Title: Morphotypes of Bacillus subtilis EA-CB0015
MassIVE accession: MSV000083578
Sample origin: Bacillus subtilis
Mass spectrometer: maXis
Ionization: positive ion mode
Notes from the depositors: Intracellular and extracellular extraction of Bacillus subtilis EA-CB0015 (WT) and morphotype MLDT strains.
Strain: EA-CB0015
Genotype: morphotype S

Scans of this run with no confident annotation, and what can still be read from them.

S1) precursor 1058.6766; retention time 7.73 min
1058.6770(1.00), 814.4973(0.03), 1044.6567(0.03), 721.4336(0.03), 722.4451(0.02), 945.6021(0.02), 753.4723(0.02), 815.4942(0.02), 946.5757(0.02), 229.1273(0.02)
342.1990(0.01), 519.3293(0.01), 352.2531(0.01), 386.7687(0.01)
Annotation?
Likely formula C53H93N7O13 ([M+Na]+, ion C53H93N7NaO13+). This scan alone may not settle the call. Estimated probability 0.79.
Candidates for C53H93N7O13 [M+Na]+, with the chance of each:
Surfactin C, CC(C)CCCCCCCCCC1CC(O)=NC(CCC(=O)O)C(O)=NC(CC(C)C)C(O)=NC(CC(C)C)C(O)=NC(C(C)C)C(O)=NC(CC(=O)O)C(O)=NC(CC(C)C)C(O)=NC(CC(C)C)C(=O)O1, p=30%
other, p=70%

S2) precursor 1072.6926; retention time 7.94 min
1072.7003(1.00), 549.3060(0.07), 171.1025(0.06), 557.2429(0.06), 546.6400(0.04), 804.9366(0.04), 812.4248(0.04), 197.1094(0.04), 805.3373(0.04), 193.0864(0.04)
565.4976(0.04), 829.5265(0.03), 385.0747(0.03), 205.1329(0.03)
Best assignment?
Best ion formula, uncertain: C54H95N7NaO13+. This scan alone may not settle the call.

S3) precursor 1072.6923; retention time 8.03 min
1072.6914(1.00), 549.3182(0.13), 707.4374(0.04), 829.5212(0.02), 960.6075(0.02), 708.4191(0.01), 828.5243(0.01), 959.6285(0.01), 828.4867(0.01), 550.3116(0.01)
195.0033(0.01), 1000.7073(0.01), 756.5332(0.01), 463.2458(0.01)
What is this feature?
Best ion formula, uncertain: C54H95N7NaO13+. This scan alone may not settle the call.

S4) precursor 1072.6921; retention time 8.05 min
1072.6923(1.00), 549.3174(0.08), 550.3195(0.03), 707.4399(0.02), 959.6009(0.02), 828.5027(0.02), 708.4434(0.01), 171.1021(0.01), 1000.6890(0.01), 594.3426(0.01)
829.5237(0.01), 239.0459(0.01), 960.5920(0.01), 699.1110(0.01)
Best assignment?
Best ion formula, uncertain: C54H95N7NaO13+. This scan alone may not settle the call.

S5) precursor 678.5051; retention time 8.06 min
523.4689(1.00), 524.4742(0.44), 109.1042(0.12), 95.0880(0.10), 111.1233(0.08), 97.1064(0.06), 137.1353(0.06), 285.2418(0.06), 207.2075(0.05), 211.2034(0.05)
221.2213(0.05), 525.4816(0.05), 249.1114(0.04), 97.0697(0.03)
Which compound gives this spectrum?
Composition C36H73NO8P+; not identified further. This scan alone may not settle the call. Estimated probability 0.96.

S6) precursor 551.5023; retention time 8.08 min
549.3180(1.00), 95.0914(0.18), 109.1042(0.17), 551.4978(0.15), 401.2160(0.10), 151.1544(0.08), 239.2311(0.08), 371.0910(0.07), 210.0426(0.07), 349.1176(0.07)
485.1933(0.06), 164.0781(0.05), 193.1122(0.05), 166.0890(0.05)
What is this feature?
Best ion formula, uncertain: C35H67O4+. Much of the strong signal is not assigned to this ion.

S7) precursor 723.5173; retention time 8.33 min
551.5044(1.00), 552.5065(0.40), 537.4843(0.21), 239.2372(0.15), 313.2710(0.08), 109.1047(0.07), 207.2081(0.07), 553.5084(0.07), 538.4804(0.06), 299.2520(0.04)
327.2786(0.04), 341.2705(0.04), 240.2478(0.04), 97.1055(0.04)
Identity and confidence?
Best ion formula, uncertain: C38H76O10P+.

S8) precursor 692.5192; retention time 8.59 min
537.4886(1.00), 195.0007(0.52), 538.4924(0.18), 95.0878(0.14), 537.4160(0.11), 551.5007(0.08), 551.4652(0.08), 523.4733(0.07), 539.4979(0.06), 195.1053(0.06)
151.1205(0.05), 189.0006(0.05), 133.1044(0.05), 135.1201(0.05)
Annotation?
Likely formula C37H71O8P ([M+NH4]+, ion C37H75NO8P+). Estimated probability 0.81.

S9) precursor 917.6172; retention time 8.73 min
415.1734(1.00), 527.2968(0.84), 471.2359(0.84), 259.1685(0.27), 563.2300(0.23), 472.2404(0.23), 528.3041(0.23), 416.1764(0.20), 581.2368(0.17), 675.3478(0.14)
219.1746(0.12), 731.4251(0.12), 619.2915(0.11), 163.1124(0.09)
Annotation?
Likely CC(C)(C)c1cc(CCC(=O)OCC(CO)(COC(=O)CCc2cc(C(C)(C)C)c(O)c(C(C)(C)C)c2)COC(=O)CCc2cc(C(C)(C)C)c(O)c(C(C)(C)C)c2)cc(C(C)(C)C)c1O (C56H84O10, [M+H]+). Estimated probability 0.72.
Candidates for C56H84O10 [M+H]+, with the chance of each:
CC(C)(C)c1cc(CCC(=O)OCC(CO)(COC(=O)CCc2cc(C(C)(C)C)c(O)c(C(C)(C)C)c2)COC(=O)CCc2cc(C(C)(C)C)c(O)c(C(C)(C)C)c2)cc(C(C)(C)C)c1O, p=72%
other, p=28%

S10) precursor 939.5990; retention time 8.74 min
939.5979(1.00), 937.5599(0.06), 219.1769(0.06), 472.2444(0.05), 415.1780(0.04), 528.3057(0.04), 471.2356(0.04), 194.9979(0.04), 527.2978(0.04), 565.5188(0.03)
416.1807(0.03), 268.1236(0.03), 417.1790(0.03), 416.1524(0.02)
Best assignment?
Best ion formula, uncertain: C56H84NaO10+. Another ion of the same compound would help confirm this. Estimated probability 0.79.

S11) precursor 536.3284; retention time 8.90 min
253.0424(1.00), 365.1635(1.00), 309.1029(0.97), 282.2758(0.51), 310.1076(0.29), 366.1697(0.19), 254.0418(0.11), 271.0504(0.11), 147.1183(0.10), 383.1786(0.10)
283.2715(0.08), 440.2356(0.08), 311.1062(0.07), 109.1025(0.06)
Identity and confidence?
Low-mass fragments fit 147.1183 C11H15+, 109.1025 C8H13+.

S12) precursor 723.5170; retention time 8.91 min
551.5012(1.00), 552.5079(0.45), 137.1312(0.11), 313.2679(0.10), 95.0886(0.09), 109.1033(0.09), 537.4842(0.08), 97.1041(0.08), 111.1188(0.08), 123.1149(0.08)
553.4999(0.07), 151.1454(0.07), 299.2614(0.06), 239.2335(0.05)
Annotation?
Likely formula C38H75O10P ([M+H]+, ion C38H76O10P+). This scan alone may not settle the call. Estimated probability 0.82.

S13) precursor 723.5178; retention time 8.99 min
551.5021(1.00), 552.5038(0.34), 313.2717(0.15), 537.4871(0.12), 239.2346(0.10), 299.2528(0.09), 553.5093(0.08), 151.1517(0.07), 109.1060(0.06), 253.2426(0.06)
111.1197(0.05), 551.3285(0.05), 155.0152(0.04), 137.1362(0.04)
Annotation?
Best ion formula, uncertain: C38H76O10P+.

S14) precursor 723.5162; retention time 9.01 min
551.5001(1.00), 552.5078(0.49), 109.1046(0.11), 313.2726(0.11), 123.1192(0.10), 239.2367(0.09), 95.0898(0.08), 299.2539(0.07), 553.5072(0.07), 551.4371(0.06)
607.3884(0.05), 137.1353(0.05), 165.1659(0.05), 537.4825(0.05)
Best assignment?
Best ion formula, uncertain: C38H76O10P+.

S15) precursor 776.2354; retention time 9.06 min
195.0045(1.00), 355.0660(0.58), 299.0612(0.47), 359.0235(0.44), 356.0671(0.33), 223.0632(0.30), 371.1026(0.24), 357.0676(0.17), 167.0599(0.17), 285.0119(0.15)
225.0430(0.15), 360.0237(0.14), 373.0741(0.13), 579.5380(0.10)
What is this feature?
Likely siloxane background ion. This scan alone may not settle the call. Estimated probability 0.93.

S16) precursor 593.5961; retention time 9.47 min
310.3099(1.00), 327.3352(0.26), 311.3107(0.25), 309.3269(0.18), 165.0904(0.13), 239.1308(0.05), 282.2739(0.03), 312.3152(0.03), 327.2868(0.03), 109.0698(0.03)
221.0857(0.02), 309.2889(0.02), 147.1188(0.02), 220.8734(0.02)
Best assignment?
Likely CCCCCCCCCCCCCCCCCC(=O)NCCNC(=O)CCCCCCCCCCCCCCCCC or a close isomer (C38H76N2O2, [M+H]+). Estimated probability 0.73.
Candidates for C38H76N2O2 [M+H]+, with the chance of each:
CCCCCCCCCCCCCCCCCC(=O)NCCNC(=O)CCCCCCCCCCCCCCCCC, p=73%
other, p=27%

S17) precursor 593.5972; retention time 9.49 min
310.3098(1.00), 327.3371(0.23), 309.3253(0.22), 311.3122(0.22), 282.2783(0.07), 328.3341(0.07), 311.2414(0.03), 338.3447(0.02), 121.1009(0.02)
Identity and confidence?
Likely CCCCCCCCCCCCCCCCCC(=O)NCCNC(=O)CCCCCCCCCCCCCCCCC or a close isomer (C38H76N2O2, [M+H]+). Class: Fatty Acyls. Estimated probability 0.74.
Candidates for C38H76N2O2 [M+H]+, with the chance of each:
CCCCCCCCCCCCCCCCCC(=O)NCCNC(=O)CCCCCCCCCCCCCCCCC, p=74%
other, p=26%

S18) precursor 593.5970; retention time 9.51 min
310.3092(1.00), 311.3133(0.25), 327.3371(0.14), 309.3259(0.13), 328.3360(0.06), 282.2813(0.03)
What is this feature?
Likely CCCCCCCCCCCCCCCCCC(=O)NCCNC(=O)CCCCCCCCCCCCCCCCC or a close isomer (C38H76N2O2, [M+H]+). Estimated probability 0.75.
Candidates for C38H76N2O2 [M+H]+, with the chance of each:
CCCCCCCCCCCCCCCCCC(=O)NCCNC(=O)CCCCCCCCCCCCCCCCC, p=75%
other, p=25%

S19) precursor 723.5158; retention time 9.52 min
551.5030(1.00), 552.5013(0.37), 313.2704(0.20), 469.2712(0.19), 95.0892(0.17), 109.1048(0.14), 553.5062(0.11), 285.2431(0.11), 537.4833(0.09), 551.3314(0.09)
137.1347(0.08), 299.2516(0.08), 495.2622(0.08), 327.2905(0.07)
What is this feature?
Best ion formula, uncertain: C38H76O10P+.

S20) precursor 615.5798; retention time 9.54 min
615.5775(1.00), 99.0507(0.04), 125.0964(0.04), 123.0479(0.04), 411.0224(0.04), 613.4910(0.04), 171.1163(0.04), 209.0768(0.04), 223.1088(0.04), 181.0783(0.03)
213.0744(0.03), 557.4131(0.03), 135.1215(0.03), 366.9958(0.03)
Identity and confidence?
Composition C38H76N2NaO2+; not identified further. Another ion of the same compound would help confirm this.

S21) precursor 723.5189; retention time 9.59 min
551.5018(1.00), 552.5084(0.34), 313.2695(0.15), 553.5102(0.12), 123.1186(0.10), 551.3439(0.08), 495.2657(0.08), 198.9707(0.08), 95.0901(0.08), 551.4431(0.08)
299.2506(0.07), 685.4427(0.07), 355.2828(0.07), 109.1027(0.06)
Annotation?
Likely formula C38H75O10P ([M+H]+, ion C38H76O10P+). Class: Glycerophospholipids. Estimated probability 0.89.

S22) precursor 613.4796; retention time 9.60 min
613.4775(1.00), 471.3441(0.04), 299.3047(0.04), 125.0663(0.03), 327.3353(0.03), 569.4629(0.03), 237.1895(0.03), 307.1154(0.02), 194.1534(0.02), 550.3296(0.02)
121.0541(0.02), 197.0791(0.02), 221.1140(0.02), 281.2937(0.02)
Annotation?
Best ion formula, uncertain: C37H66NaO5+. Another ion of the same compound would help confirm this.

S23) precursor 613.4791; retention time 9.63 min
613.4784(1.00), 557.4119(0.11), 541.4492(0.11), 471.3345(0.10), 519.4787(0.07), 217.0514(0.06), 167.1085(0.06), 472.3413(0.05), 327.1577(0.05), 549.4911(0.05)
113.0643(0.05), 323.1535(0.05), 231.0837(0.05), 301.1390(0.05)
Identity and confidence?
Best ion formula, uncertain: C37H66NaO5+. Another ion of the same compound would help confirm this.

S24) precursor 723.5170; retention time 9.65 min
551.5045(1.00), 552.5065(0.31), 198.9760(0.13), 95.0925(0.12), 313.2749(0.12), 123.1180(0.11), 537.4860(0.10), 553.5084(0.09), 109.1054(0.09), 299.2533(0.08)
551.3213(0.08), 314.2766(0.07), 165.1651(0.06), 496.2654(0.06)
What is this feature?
Likely formula C38H75O10P ([M+H]+, ion C38H76O10P+). Estimated probability 0.89.

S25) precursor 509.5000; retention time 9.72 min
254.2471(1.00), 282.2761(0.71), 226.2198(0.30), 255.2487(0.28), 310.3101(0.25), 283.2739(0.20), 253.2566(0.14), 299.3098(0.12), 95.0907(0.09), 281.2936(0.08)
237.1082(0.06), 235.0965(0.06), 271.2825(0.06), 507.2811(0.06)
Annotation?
Composition C32H65N2O2+; not identified further. This scan alone may not settle the call.

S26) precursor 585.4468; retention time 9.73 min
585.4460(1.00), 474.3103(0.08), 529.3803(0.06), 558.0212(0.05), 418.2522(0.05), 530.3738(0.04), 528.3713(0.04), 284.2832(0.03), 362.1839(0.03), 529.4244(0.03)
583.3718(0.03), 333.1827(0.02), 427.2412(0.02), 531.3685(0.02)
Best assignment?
Composition C35H62NaO5+; not identified further. Another ion of the same compound would help confirm this.

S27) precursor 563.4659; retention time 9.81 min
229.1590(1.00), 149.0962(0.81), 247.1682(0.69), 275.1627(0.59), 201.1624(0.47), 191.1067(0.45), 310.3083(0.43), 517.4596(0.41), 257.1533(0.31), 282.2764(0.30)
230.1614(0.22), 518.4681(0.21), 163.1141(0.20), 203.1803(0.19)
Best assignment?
Mass differences fit CH2O2 to 517.4596. Likely formula C35H62O5 ([M+H]+, ion C35H63O5+). Estimated probability 0.84.

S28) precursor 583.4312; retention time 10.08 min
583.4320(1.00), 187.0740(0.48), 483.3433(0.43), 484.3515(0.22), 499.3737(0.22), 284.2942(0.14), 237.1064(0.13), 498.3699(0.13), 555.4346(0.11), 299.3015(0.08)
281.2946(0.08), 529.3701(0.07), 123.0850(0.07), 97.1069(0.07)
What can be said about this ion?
Best ion formula, uncertain: C35H60NaO5+. Another ion of the same compound would help confirm this. Estimated probability 0.71.

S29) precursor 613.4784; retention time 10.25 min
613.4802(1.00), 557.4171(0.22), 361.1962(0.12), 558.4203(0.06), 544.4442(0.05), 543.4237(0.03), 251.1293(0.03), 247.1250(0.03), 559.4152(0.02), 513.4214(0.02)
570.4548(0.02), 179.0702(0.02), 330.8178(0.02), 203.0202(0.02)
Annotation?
Mass differences fit C4H8 to 557.4171. Ranked ion formulas (unconfirmed): C34H65N2O7+, score 0.17.
